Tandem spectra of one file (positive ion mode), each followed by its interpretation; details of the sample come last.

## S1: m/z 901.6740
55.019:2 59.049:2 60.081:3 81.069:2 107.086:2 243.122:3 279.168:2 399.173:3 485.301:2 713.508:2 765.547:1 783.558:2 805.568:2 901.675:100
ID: Fragments with one fitting formula: 107.086 C8H11+, 81.069 C6H9+, 60.081 C3H10N+, 59.049 C3H7O+. RT 697 s.

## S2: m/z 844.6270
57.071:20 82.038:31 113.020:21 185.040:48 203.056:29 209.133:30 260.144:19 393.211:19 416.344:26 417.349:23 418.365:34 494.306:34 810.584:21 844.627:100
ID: Fragments with one fitting formula: 57.071 C4H9+. RT 696 s.

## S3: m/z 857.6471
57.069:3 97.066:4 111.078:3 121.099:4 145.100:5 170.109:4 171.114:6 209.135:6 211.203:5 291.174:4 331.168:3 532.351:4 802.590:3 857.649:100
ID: Fragments with one fitting formula: 145.100 C11H13+, 57.069 C4H9+. RT 698 s.

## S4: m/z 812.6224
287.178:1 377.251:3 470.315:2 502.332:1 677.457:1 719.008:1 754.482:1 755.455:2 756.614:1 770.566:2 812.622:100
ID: Tentative composition C44H87NNaO10+. A better scan would help confirm this. RT 699 s.

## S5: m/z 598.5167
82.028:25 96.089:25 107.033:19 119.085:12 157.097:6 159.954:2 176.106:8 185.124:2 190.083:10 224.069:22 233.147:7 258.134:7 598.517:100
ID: Tentative composition C37H69NNaO3+. Another ion of the same compound would help confirm this. RT 699 s.

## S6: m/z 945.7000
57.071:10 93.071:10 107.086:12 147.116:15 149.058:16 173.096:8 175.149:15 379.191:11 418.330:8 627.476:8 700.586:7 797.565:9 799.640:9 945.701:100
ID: Losses from the precursor: C6H10O4 to 799.640. Fragments with one fitting formula: 147.116 C11H15+, 107.086 C8H11+, 57.071 C4H9+. RT 698 s.

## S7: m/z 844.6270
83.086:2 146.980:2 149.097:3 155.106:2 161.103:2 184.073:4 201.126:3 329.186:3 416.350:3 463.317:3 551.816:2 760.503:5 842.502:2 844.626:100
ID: Fragments with one fitting formula: 149.097 C10H13O+, 83.086 C6H11+. RT 697 s.

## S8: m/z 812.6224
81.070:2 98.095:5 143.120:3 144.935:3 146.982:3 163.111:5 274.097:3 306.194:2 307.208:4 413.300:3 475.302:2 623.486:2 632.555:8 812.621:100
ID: Tentative composition C44H87NNaO10+. A better scan would help confirm this. RT 699 s.

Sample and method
Source: Tunicata
Instrument: 6545 Q-TOF LC/MS
Preparation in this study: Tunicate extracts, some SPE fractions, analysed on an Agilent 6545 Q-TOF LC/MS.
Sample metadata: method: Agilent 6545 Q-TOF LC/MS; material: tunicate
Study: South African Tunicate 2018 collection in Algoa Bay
